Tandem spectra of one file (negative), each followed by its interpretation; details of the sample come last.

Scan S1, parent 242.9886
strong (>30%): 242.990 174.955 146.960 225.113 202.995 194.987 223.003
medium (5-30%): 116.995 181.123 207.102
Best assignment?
Unknown. The spectrum may be mixed. It comes off at 5.8 min. Collision energy 40.

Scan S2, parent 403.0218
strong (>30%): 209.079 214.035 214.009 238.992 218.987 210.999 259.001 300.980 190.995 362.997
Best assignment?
Unknown. The spectrum may be mixed. It comes off at 5.8 min. Collision energy 40.

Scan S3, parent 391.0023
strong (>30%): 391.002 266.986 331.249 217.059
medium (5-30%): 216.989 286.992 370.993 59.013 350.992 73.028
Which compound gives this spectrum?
No annotation. The spectrum may be mixed. It comes off at 5.9 min. Collision energy 40.

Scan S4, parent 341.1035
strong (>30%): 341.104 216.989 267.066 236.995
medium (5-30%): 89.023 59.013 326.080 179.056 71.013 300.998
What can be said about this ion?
No annotation. The spectrum may be mixed. It comes off at 5.9 min. Collision energy 40.

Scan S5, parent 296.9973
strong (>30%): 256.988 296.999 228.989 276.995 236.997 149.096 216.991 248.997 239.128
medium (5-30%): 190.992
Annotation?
Unknown. The spectrum may be mixed. It comes off at 5.8 min. Collision energy 40.

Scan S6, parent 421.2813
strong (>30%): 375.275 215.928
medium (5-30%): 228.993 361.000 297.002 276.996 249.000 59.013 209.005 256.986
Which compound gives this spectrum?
Ion formula probably C21H41O8-. This ion alone may not settle the call. It comes off at 5.9 min. Collision energy 40.

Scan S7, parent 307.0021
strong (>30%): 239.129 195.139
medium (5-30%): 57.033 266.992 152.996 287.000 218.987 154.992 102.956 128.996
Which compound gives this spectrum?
Unknown. The spectrum may be mixed. It comes off at 5.9 min. Collision energy 40.

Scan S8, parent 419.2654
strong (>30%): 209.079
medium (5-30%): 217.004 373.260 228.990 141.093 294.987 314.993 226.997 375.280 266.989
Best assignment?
Ion formula probably C21H39O8-. This ion alone may not settle the call. Some main peaks are unassigned, so the spectrum may be mixed. The spectrum may be mixed. It comes off at 5.8 min. Collision energy 40.

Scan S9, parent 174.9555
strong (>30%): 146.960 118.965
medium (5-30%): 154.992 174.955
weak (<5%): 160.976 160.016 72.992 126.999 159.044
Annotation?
Likely inorganic or metal-containing ion. Estimated probability 0.80. It comes off at 5.8 min. Collision energy 40.

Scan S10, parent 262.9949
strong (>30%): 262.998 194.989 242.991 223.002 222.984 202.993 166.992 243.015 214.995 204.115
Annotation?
Unknown. The spectrum may be mixed. It comes off at 5.8 min. Collision energy 40.

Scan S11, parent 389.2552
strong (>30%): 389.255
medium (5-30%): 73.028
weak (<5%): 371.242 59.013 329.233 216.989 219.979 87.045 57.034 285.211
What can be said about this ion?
Precursor loses H2O to 371.242. It comes off at 5.8 min. Collision energy 40.

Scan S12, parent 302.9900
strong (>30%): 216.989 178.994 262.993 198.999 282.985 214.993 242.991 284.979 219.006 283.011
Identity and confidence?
Precursor loses C3H2O3 to 216.989. Tentative formulas, best first: C9H3F3N4O3P- 0.28. The spectrum may be mixed. It comes off at 5.9 min. Collision energy 40.

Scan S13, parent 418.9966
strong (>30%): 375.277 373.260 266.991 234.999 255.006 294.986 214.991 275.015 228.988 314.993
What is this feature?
Likely metal adduct ion. Estimated probability 0.58. The spectrum may be mixed. It comes off at 5.9 min. Collision energy 40.

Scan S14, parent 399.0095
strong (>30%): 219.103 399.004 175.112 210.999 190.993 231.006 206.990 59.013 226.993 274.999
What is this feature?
Unassigned. The spectrum may be mixed. It comes off at 5.8 min. Collision energy 40.

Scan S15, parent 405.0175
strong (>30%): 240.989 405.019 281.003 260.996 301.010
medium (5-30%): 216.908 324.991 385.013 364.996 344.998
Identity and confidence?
No annotation. The spectrum may be mixed. It comes off at 5.9 min. Collision energy 40.

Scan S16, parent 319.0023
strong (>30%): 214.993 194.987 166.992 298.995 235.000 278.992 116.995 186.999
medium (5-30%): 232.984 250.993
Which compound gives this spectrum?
Precursor loses HF to 298.995. The spectrum may be mixed. It comes off at 5.9 min. Collision energy 40.

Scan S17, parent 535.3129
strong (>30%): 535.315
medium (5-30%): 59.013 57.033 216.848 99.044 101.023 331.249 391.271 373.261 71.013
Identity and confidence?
No annotation. It comes off at 6.0 min. Collision energy 40.

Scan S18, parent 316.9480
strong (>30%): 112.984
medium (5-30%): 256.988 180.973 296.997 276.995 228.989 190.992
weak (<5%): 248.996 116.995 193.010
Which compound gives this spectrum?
Reads as salt cluster ion (C5HO6F6Na2-). Estimated probability 0.86. The spectrum may be mixed. It comes off at 5.9 min. Collision energy 40.

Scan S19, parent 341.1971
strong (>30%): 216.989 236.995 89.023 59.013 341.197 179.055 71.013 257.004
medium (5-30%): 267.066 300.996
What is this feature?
Ion formula probably C18H29O6-. This ion alone may not settle the call. The spectrum may be mixed. It comes off at 5.8 min. Collision energy 40.

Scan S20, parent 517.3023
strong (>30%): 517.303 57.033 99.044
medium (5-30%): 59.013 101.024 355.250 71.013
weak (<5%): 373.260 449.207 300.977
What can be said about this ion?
Unknown. It comes off at 5.8 min. Collision energy 40.

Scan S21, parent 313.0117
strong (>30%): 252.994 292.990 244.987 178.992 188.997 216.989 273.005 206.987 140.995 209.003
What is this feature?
Likely metal adduct ion. Estimated probability 0.51. The spectrum may be mixed. It comes off at 5.9 min. Collision energy 40.

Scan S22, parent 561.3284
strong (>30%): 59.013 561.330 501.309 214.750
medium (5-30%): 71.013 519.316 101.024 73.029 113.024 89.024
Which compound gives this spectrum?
No confident match or formula. It comes off at 5.9 min. Collision energy 40.

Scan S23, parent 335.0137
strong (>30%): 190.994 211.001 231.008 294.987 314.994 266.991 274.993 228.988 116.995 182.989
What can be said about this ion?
No confident match or formula. The spectrum may be mixed. It comes off at 5.9 min. Collision energy 40.

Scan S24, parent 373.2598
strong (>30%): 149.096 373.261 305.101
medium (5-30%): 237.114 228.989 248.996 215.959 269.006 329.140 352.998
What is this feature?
Ion formula probably C20H37O6-. This scan alone may not settle the call. The spectrum may be mixed. It comes off at 5.8 min. Collision energy 40.

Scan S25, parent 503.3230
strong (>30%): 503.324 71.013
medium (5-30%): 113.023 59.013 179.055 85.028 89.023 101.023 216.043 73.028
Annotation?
No confident match or formula. The spectrum may be mixed. It comes off at 5.9 min. Collision energy 40.

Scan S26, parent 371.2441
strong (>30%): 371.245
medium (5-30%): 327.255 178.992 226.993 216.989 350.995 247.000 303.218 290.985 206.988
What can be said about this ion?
Unknown. The spectrum may be mixed. It comes off at 5.9 min. Collision energy 40.

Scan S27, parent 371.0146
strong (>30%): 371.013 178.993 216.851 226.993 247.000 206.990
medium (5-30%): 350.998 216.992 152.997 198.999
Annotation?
No annotation. The spectrum may be mixed. It comes off at 5.9 min. Collision energy 40.

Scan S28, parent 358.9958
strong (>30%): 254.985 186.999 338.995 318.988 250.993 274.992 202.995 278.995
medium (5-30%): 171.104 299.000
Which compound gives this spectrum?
Unassigned. The spectrum may be mixed. It comes off at 5.8 min. Collision energy 40.

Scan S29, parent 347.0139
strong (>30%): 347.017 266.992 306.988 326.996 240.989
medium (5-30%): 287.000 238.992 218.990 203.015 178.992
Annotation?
Likely metal adduct ion. Estimated probability 0.71. The spectrum may be mixed. It comes off at 5.9 min. Collision energy 40.

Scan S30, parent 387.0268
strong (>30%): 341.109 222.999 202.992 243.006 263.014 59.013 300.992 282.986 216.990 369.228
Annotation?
Likely metal adduct ion. Estimated probability 0.56. The spectrum may be mixed. It comes off at 5.9 min. Collision energy 40.

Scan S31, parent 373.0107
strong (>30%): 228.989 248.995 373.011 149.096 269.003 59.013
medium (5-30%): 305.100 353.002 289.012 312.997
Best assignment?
No confident match or formula. The spectrum may be mixed. It comes off at 5.9 min. Collision energy 40.

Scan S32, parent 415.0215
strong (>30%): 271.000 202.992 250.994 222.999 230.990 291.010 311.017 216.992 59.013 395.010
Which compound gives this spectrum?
Not annotated. The spectrum may be mixed. It comes off at 5.8 min. Collision energy 40.

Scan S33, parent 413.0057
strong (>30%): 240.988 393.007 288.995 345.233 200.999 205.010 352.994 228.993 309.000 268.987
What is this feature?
Likely metal adduct ion. Estimated probability 0.52. The spectrum may be mixed. It comes off at 6.0 min. Collision energy 40.

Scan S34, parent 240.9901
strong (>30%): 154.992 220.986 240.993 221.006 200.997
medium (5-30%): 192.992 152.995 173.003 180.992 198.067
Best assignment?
Ion formula probably C8H2F5O3-. The spectrum may be mixed. It comes off at 5.8 min. Collision energy 40.

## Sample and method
Species: Triticum aestivum
Instrument: Thermo Q Exactive HF-X Orbitrap
Preparation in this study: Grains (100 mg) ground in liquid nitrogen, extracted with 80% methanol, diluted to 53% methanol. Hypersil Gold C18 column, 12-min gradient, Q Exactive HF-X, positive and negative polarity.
Extract: 80% methanol
Method: negative polarity, C18
Strain: Zhengmai 7698
Material: grain
Run details: sample source: wheat grains
Study: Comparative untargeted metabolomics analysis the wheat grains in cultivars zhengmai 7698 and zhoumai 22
